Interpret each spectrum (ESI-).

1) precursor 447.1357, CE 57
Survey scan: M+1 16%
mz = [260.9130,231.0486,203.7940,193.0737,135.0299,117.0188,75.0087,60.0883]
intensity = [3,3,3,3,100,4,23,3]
Formula candidates: C25H20FN2O5- (score 0.10, explains 72%). Observed at 8.1 min.

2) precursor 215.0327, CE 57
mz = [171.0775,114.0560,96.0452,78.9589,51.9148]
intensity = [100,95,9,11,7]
No confident match or formula. The spectrum may be mixed. Observed at 8.1 min.

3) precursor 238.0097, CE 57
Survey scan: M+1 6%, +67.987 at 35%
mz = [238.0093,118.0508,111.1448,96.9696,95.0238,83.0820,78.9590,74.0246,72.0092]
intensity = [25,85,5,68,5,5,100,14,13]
No annotation. Observed at 8.3 min.

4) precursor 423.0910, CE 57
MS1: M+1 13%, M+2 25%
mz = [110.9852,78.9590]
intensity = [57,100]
ann = ["CH4O4P-","O3P-"]
Best ion formula, uncertain: C12H24O14P-. Confidence 0.72. Observed at 8.3 min.

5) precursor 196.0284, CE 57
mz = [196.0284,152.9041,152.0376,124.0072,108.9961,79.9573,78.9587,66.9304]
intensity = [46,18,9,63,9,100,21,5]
ann = ["C5H10NO5S- precursor","","C4H10NO3S- loss of CO2","C2H6NO3S- taurine","C2H5O3S- loss of C3H5NO2","","",""]
Likely Tauropine, CC(NCCS(=O)(=O)O)C(=O)O (C5H11NO5S, [M-H]-). Confidence 0.77. Observed at 8.5 min.
Structure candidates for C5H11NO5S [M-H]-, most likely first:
- Tauropine, CC(NCCS(=O)(=O)O)C(=O)O: 0.77
- something else: 0.23

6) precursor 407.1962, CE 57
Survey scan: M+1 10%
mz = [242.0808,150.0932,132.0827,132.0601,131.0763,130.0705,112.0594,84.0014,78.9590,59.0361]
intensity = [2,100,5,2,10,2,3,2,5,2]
No confident match or formula. Observed at 8.6 min.

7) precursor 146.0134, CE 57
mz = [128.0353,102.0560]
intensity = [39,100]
No annotation. The spectrum may be mixed. Observed at 8.8 min.

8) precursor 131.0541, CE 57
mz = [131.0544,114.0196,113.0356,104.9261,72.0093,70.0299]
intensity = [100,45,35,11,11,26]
Not annotated. The spectrum may be mixed. Observed at 8.8 min.

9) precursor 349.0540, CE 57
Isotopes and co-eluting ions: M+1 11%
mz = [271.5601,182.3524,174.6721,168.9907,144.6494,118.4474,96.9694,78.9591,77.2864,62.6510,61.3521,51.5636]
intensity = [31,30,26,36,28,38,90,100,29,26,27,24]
Likely formula C9H19O12P ([M-H]-, ion C9H18O12P-). Much of the strong signal is not assigned to this ion. Observed at 8.8 min.

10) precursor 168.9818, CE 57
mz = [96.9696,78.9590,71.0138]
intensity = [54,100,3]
Reads as inorganic or metal-containing ion. Confidence 0.65. The spectrum may be mixed. Observed at 8.9 min.

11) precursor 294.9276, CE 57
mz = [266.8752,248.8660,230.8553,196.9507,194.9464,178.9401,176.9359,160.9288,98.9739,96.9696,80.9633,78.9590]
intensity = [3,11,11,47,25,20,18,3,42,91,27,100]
Reads as inorganic or metal-containing ion. Confidence 0.80. Observed at 9.2 min.

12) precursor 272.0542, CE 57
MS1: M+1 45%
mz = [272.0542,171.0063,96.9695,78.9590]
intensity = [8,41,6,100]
No annotation. Observed at 9.6 min.

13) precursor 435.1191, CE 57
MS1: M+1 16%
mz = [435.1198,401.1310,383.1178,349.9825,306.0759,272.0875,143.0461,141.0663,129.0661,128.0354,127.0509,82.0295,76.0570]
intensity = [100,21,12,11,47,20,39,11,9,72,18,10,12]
Neutral losses: H2S to 401.1310, C5H7NO3 to 306.0759. Formula candidates: C24H20FN2O3S- (score 0.42, explains 76%). Observed at 9.6 min.

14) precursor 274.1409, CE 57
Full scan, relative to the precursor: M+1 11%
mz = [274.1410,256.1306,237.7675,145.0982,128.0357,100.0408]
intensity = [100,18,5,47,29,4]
ann = ["C11H20N3O5- precursor","C11H18N3O4- loss of H2O","","C6H13N2O2- loss of C5H7NO3","C5H6NO3- loss of C6H14N2O2","C4H6NO2- loss of C7H14N2O3"]
Best ion formula, uncertain: C11H20N3O5-. Confidence 0.80. Observed at 9.8 min.

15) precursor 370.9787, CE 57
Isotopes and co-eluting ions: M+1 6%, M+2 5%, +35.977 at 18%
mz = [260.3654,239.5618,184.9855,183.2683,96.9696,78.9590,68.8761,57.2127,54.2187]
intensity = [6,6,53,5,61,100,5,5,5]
ann = ["","","C3H6O7P- loss of C3H7O7P","","H2O4P-","O3P-","","",""]
The ion is C6H13O14P2-. Confidence 0.98. Observed at 10.0 min.

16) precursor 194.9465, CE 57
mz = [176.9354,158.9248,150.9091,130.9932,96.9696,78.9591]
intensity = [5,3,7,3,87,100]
Reads as inorganic or metal-containing ion. Confidence 0.80. Observed at 12.0 min.

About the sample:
Source: Homo sapiens
Mass spectrometer: Thermo Q Exactive HF hybrid Orbitrap
Material: A549 cells
Treatment: mock infection (DMEM only)
Strain: A549
Time: 4 days
Sample metadata: genotype: Human
Data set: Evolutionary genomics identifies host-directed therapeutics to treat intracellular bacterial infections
